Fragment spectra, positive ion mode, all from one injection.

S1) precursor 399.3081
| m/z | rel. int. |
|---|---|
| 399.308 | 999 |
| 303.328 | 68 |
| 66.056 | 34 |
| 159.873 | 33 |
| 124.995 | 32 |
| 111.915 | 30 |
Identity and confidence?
Composition C21H44NaO5+; not identified further. Another ion of the same compound would help confirm this. Observed at 6.2 min.

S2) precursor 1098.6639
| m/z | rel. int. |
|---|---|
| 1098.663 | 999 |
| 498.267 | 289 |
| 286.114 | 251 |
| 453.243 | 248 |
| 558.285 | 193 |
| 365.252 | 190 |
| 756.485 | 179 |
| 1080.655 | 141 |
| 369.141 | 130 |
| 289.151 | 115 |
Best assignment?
Neutral losses: H2O to 1080.655. Observed at 6.0 min.

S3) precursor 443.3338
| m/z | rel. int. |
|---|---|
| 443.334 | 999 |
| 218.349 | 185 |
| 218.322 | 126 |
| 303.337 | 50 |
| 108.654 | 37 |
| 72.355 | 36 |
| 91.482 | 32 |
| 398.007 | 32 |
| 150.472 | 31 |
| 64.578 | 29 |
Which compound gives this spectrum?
Ion formula probably C23H48NaO6+. Another ion of the same compound would help confirm this. Observed at 6.3 min.

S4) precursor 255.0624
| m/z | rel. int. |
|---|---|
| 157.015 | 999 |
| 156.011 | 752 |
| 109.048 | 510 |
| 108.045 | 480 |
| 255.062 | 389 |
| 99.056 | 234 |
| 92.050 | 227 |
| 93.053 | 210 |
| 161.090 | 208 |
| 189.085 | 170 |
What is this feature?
Likely formula C10H11N3O3S ([M+H]+, ion C10H12N3O3S+). The selected precursor is its M+1 isotope peak. Observed at 2.8 min.

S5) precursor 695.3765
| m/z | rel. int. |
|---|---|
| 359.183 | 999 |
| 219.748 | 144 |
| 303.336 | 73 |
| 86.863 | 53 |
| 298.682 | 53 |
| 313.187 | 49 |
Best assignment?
Formula candidates: C38H56NaO10+ (52% of fragment height). Observed at 5.0 min.

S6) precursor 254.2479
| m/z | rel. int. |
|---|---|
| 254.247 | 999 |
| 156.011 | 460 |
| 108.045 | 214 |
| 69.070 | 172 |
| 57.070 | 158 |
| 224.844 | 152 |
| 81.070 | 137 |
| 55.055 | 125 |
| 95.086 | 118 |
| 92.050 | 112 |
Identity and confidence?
Composition C16H32NO+; not identified further. Observed at 5.7 min.

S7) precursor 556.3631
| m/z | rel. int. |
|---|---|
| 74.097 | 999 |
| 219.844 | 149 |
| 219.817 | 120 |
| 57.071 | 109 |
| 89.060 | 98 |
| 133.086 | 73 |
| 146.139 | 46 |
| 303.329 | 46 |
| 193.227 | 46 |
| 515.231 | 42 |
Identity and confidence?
By mass alone: 133.086 C6H13O3+, 89.060 C4H9O2+, 74.097 C4H12N+. Formula candidates: C33H50NO6+ (42% of fragment height). Observed at 6.1 min.

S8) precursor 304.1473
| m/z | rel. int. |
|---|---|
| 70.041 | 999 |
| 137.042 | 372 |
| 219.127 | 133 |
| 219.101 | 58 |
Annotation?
By mass alone: 70.041 C2H4N3+. Formula candidates: C16H22N3OS+ (64% of fragment height). Top candidate: [M+H]+ of C16H21N3OS. Observed at 4.8 min.

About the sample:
Source: Bacillus subtilis
Instrument: Q Exactive HF
Study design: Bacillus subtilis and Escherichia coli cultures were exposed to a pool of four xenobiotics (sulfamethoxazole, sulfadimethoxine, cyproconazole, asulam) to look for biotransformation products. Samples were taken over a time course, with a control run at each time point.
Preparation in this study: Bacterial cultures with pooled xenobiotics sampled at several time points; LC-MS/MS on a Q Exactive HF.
This injection: time: time point 4; method: Q Exactive HF
Dataset: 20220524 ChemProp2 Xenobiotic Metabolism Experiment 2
